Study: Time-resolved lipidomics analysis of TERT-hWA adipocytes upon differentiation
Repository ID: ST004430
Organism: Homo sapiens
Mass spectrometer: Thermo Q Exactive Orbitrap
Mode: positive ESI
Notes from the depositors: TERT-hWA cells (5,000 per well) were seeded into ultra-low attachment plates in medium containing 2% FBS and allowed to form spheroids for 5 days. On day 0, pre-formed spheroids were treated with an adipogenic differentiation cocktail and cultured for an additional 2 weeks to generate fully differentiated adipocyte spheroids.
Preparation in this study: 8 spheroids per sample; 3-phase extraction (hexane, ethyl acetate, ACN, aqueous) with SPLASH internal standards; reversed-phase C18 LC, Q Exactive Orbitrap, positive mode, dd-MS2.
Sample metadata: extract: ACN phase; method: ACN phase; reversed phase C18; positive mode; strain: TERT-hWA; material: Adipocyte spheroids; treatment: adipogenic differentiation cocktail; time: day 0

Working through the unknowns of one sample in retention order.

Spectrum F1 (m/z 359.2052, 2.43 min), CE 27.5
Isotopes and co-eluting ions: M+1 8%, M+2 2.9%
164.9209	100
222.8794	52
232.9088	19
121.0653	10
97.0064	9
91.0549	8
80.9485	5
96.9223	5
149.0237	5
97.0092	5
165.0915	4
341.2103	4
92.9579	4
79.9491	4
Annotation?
Ion formula C21H28NO4+; adduct and structure open. What was isolated is the M+1 isotope of that ion.

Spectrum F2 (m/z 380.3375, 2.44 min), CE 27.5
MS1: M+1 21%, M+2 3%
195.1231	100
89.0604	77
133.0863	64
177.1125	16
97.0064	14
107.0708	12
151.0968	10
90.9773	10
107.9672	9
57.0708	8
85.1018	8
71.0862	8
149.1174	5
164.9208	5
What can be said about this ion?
[M+NH4]+ of C20H42O5; a weak lead is 3,6,9,12-Tetraoxatetracosan-1-ol, CCCCCCCCCCCCOCCOCCOCCOCCO or something close to it. Likely class: Organooxygen compounds.
Annotated peaks: 57.0708 = C4H9+; 71.0862 = C5H11+; 85.1018 = C6H13+; 107.0708 = C4H11O3+; 149.1174 = C7H17O3+; 151.0968 = C6H15O4+; 195.1231 = C8H19O5+
Candidates for C20H42O5 [M+NH4]+, with the chance of each: 3,6,9,12-Tetraoxatetracosan-1-ol, CCCCCCCCCCCCOCCOCCOCCOCCO, p=68%; 2-[2-[2-(2-dodecan-2-yloxyethoxy)ethoxy]ethoxy]ethanol, CCCCCCCCCCC(C)OCCOCCOCCOCCO, p=9%; 2-[2-[2-(2-dodecan-3-yloxyethoxy)ethoxy]ethoxy]ethanol, CCCCCCCCCC(CC)OCCOCCOCCOCCO, p=6%; other, p=17%

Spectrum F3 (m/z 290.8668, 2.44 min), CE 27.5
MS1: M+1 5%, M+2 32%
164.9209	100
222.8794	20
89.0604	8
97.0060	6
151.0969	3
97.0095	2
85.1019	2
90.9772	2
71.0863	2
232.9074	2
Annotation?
Reads as inorganic or metal-containing ion.

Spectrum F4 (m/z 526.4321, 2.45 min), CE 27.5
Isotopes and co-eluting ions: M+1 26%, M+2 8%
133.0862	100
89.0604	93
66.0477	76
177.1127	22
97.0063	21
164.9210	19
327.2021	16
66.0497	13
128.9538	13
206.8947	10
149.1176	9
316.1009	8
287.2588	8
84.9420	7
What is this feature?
Likely formula C27H56O8 ([M+NH4]+, ion C27H60NO8+). A better scan would help confirm this.
Annotated peaks: 149.1176 = C7H17O3+; 287.2588 = C17H35O3+; 327.2021 = C14H31O8+
Candidates for C27H56O8 [M+NH4]+, with the chance of each: CCCCCCCCCCCCCOCCOCCOCCOCCOCCOCCOCCO, p=32%; CC(C)CCCCCCCCCCOCCOCCOCCOCCOCCOCCOCCO, p=5%; other, p=63%

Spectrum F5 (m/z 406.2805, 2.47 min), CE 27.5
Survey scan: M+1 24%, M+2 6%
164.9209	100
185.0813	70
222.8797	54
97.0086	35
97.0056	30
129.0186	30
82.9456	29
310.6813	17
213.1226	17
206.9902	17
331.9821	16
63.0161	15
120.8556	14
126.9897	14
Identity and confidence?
Best ion formula, uncertain: C20H40NO7+. Some main peaks are unassigned, so the spectrum may be mixed.

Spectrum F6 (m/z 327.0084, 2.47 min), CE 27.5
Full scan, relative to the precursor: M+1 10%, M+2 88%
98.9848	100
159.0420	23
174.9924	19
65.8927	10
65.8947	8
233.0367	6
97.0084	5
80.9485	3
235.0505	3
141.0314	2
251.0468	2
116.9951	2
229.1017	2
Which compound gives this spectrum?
Best ion formula, uncertain: C9H19Cl3O4P+.

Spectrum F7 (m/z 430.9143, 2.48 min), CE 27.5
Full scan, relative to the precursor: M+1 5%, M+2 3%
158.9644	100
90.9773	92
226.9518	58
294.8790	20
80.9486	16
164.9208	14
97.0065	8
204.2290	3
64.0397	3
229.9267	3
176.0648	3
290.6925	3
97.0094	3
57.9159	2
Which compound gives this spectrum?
Probably not a sample metabolite as such: salt cluster ion, C6H6O12Na7+.

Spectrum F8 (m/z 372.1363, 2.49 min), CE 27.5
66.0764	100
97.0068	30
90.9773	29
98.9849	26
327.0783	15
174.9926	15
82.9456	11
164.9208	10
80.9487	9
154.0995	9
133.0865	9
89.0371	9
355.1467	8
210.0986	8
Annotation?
Fragments with one fitting formula: 133.0865 C6H13O3+. The spectrum may be mixed.

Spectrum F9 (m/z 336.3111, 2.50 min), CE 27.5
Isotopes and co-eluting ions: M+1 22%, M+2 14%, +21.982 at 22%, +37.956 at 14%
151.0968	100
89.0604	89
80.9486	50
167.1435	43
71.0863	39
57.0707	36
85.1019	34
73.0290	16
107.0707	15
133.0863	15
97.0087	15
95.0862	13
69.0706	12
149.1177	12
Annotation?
[M+NH4]+ of C18H38O4; a weak lead is Triethylene Glycol Monododecyl Ether, CCCCCCCCCCCCOCCOCCOCCO or something close to it. Likely class: Organooxygen compounds.
Annotated peaks: 57.0707 = C4H9+; 69.0706 = C5H9+; 71.0863 = C5H11+; 73.0290 = C3H5O2+; 85.1019 = C6H13+; 95.0862 = C7H11+; 107.0707 = C4H11O3+; 149.1177 = C7H17O3+; 151.0968 = C6H15O4+; 167.1435 = C11H19O+
Candidates for C18H38O4 [M+NH4]+, with the chance of each: Triethylene Glycol Monododecyl Ether, CCCCCCCCCCCCOCCOCCOCCO, p=69%; other, p=31%

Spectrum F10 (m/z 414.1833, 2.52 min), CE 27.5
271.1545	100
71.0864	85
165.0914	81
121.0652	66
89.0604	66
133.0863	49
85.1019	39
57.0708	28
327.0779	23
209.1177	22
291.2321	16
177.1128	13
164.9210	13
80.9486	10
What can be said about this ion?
Fragments with one fitting formula: 165.0914 C10H13O2+, 133.0863 C6H13O3+, 121.0652 C8H9O+, 89.0604 C4H9O2+. The spectrum may be mixed.

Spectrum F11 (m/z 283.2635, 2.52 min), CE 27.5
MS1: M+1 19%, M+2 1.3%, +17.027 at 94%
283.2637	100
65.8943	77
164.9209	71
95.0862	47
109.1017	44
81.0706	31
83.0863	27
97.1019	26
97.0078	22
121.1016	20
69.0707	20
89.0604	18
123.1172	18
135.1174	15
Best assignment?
Likely formula C18H34O2 ([M+H]+, ion C18H35O2+).
Annotated peaks: 69.0707 = C5H9+; 81.0706 = C6H9+; 83.0863 = C6H11+; 95.0862 = C7H11+; 97.1019 = C7H13+; 109.1017 = C8H13+; 121.1016 = C9H13+; 123.1172 = C9H15+; 135.1174 = C10H15+; 283.2637 = C18H35O2+ (precursor)

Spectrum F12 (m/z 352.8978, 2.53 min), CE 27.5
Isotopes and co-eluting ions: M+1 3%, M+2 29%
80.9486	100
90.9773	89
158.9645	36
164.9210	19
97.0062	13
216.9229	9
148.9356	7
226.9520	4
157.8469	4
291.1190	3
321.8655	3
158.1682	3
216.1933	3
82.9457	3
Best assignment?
Reads as inorganic or metal-containing ion.

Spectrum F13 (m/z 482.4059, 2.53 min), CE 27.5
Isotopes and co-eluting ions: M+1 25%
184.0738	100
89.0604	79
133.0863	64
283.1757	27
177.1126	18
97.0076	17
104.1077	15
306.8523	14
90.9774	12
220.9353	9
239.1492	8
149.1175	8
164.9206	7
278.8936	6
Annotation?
Fragments with one fitting formula: 149.1175 C7H17O3+, 133.0863 C6H13O3+, 104.1077 C5H14NO+, 89.0604 C4H9O2+.

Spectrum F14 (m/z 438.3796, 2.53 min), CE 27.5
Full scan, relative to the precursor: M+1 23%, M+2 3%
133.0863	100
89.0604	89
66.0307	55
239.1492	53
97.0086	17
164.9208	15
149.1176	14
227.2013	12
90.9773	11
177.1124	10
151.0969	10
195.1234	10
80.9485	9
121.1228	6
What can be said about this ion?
Likely formula C23H48O6 ([M+NH4]+, ion C23H52NO6+).
Annotated peaks: 149.1176 = C7H17O3+; 151.0969 = C6H15O4+; 195.1234 = C8H19O5+; 227.2013 = C14H27O2+; 239.1492 = C10H23O6+
Candidates for C23H48O6 [M+NH4]+, with the chance of each: 2-[2-[2-[2-(2-tridecoxyethoxy)ethoxy]ethoxy]ethoxy]ethanol, CCCCCCCCCCCCCOCCOCCOCCOCCOCCO, p=13%; CCCCCCCCCCCC(C)OCCOCCOCCOCCOCCO (in silico), p=8%; CCCCCCCC(CCCCC)OCCOCCOCCOCCOCCO, p=3%; other, p=76%

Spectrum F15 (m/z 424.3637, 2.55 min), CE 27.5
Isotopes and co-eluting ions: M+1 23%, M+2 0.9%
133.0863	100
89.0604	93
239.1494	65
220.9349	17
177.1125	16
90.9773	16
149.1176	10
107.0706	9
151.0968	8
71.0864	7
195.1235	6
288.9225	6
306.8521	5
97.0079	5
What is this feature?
[M+NH4]+ of C22H46O6; a weak lead is Laureth-5, CCCCCCCCCCCCOCCOCCOCCOCCOCCO or something close to it. Likely class: Organooxygen compounds.
Annotated peaks: 71.0864 = C5H11+; 107.0706 = C4H11O3+; 149.1176 = C7H17O3+; 151.0968 = C6H15O4+; 195.1235 = C8H19O5+; 239.1494 = C10H23O6+
Candidates for C22H46O6 [M+NH4]+, with the chance of each: Laureth-5, CCCCCCCCCCCCOCCOCCOCCOCCOCCO, p=59%; CCCCCCCCCCC(C)OCCOCCOCCOCCOCCO, p=11%; other, p=30%

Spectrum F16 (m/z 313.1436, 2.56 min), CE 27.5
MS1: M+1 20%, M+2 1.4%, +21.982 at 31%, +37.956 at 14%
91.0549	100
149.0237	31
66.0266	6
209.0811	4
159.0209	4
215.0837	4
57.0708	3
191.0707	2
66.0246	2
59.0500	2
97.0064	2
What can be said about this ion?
Likely Benzyl butyl phthalate, CCCCOC(=O)c1ccccc1C(=O)OCc1ccccc1 or a close isomer (C19H20O4, [M+H]+). Likely class: Benzene and substituted derivatives.
Annotated peaks: 91.0549 = C7H7+; 149.0237 = C8H5O3+; 209.0811 = C11H13O4+
Candidates for C19H20O4 [M+H]+, with the chance of each: Benzyl butyl phthalate, CCCCOC(=O)c1ccccc1C(=O)OCc1ccccc1, p=83%; other, p=17%

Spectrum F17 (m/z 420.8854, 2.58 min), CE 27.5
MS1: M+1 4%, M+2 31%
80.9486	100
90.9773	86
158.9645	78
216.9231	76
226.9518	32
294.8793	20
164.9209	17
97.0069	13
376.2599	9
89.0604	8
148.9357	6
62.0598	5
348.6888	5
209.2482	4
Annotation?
Reads as inorganic or metal-containing ion.

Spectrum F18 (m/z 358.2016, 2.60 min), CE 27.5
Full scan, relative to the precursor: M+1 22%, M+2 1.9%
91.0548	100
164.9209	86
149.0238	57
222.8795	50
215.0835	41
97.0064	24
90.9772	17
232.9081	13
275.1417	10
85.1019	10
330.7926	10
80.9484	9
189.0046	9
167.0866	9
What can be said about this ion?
Best ion formula, uncertain: C21H28NO4+. A better scan would help confirm this.

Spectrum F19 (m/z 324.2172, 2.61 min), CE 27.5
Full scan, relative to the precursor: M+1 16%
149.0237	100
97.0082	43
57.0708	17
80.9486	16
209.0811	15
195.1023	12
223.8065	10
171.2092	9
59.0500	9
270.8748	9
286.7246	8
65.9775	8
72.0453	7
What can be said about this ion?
Likely formula C18H26O4 ([M+NH4]+, ion C18H30NO4+).
Annotated peaks: 57.0708 = C4H9+; 59.0500 = C3H7O+; 149.0237 = C8H5O3+; 195.1023 = C11H15O3+; 209.0811 = C11H13O4+
Candidates for C18H26O4 [M+NH4]+, with the chance of each: 2-O-heptyl 1-O-propyl benzene-1,2-dicarboxylate, CCCCCCCOC(=O)c1ccccc1C(=O)OCCC, p=16%; CCCOC(=O)c1ccccc1C(=O)OC(C(C)C)C(C)C, p=6%; 4-O-heptyl 1-O-propyl benzene-1,4-dicarboxylate, CCCCCCCOC(=O)c1ccc(C(=O)OCCC)cc1, p=5%; 3-O-heptyl 1-O-propyl benzene-1,3-dicarboxylate, CCCCCCCOC(=O)c1cccc(C(=O)OCCC)c1, p=3%; other, p=70%

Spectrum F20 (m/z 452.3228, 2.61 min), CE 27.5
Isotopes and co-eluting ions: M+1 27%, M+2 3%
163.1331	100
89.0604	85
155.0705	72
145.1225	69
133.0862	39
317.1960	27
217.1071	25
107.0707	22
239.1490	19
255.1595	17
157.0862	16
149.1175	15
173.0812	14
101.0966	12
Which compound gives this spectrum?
[M+NH4]+ of C22H42O8, probably Bis[2-(2-butoxyethoxy)ethyl] hexandioate, CCCCOCCOCCOC(=O)CCCCC(=O)OCCOCCOCCCC.
Annotated peaks: 89.0604 = C4H9O2+; 101.0966 = C6H13O+ (piece *CCOCCCC); 107.0707 = C4H11O3+; 133.0862 = C6H13O3+; 145.1225 = C8H17O2+ (piece *CCOCCOCCCC); 149.1175 = C7H17O3+; 155.0705 = C8H11O3+; 157.0862 = C8H13O3+; 163.1331 = C8H19O3+ (piece *OCCOCCOCCCC); 173.0812 = C8H13O4+; 217.1071 = C10H17O5+; 239.1490 = C10H23O6+
Candidates for C22H42O8 [M+NH4]+, with the chance of each: Bis[2-(2-butoxyethoxy)ethyl] hexandioate, CCCCOCCOCCOC(=O)CCCCC(=O)OCCOCCOCCCC, p=72%; other, p=28%

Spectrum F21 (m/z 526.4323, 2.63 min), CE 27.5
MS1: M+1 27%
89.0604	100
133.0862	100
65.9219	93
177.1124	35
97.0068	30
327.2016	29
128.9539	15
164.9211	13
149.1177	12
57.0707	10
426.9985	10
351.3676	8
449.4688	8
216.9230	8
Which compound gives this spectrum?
Likely formula C27H56O8 ([M+NH4]+, ion C27H60NO8+). A better scan would help confirm this.
Annotated peaks: 57.0707 = C4H9+; 149.1177 = C7H17O3+; 327.2016 = C14H31O8+
Candidates for C27H56O8 [M+NH4]+, with the chance of each: CCCCCCCCCCCCCOCCOCCOCCOCCOCCOCCOCCO, p=43%; other, p=57%

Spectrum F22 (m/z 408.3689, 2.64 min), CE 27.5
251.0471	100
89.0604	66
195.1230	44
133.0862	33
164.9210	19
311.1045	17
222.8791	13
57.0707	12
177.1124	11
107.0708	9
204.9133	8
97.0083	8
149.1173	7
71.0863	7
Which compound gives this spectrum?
Best ion formula, uncertain: C22H50NO5+. The spectrum may be mixed.
Annotated peaks: 57.0707 = C4H9+; 71.0863 = C5H11+; 107.0708 = C4H11O3+; 149.1173 = C7H17O3+; 195.1230 = C8H19O5+
Candidates for C22H46O5 [M+NH4]+, with the chance of each: 2-[2-[2-(2-tetradecoxyethoxy)ethoxy]ethoxy]ethanol, CCCCCCCCCCCCCCOCCOCCOCCOCCO, p=39%; CCCCCCCCCCCCC(C)OCCOCCOCCOCCO (in silico), p=3%; other, p=58%

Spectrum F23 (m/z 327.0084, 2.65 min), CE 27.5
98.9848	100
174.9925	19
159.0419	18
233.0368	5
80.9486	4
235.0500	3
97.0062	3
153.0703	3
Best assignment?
Best ion formula, uncertain: C9H19Cl3O4P+. The spectrum may be mixed.

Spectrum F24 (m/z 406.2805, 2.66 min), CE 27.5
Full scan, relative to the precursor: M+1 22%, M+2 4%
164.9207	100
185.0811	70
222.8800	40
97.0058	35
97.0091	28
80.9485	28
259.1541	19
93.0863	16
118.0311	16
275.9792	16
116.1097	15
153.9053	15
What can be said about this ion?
Best ion formula, uncertain: C20H40NO7+. Some main peaks are unassigned, so the spectrum may be mixed.

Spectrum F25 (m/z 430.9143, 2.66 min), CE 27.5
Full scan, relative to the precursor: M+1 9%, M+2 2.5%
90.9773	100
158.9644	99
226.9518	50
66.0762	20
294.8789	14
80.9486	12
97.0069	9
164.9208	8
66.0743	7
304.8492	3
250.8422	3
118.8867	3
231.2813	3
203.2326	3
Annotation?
Probably not a sample metabolite as such: salt cluster ion, C6H6O12Na7+.

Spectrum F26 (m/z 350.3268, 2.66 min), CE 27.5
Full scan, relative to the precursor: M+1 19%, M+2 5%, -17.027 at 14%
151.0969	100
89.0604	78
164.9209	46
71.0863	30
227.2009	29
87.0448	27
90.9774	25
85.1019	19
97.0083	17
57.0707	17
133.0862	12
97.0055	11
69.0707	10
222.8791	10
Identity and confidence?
Likely formula C19H40O4 ([M+NH4]+, ion C19H44NO4+).
Annotated peaks: 57.0707 = C4H9+; 69.0707 = C5H9+; 71.0863 = C5H11+; 85.1019 = C6H13+; 87.0448 = C4H7O2+; 151.0969 = C6H15O4+
Candidates for C19H40O4 [M+NH4]+, with the chance of each: 2-[2-(2-tridecoxyethoxy)ethoxy]ethanol, CCCCCCCCCCCCCOCCOCCOCCO, p=49%; 2-[2-(2-tridecan-2-yloxyethoxy)ethoxy]ethanol, CCCCCCCCCCCC(C)OCCOCCOCCO, p=5%; other, p=46%

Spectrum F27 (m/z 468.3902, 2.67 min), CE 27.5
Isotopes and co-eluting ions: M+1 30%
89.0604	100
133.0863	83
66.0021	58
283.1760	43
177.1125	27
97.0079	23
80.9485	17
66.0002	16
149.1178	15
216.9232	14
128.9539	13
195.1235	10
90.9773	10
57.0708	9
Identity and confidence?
Likely formula C24H50O7 ([M+NH4]+, ion C24H54NO7+). Likely class: Organooxygen compounds.
Annotated peaks: 57.0708 = C4H9+; 149.1178 = C7H17O3+; 195.1235 = C8H19O5+; 283.1760 = C12H27O7+
Candidates for C24H50O7 [M+NH4]+, with the chance of each: Hexaethylene glycol monododecyl ether, CCCCCCCCCCCCOCCOCCOCCOCCOCCOCCO, p=19%; other, p=81%

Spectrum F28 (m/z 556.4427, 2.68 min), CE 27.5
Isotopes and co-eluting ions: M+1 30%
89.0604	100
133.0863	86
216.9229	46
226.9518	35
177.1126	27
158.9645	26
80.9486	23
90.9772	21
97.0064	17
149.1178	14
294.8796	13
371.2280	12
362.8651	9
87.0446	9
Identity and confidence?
Likely Octaethylene glycol monododecyl ether, CCCCCCCCCCCCOCCOCCOCCOCCOCCOCCOCCOCCO or a close isomer (C28H58O9, [M+NH4]+). Likely class: Organooxygen compounds.
Annotated peaks: 87.0446 = C4H7O2+; 89.0604 = C4H9O2+; 133.0863 = C6H13O3+; 149.1178 = C7H17O3+; 177.1126 = C8H17O4+; 371.2280 = C16H35O9+
Candidates for C28H58O9 [M+NH4]+, with the chance of each: Octaethylene glycol monododecyl ether, CCCCCCCCCCCCOCCOCCOCCOCCOCCOCCOCCOCCO, p=75%; other, p=25%

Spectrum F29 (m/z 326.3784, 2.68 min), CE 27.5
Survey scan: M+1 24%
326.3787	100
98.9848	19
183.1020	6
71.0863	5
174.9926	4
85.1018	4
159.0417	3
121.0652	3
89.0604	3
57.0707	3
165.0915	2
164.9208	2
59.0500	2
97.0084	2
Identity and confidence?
Best ion formula, uncertain: C22H48N+. The call may need more than this one scan.
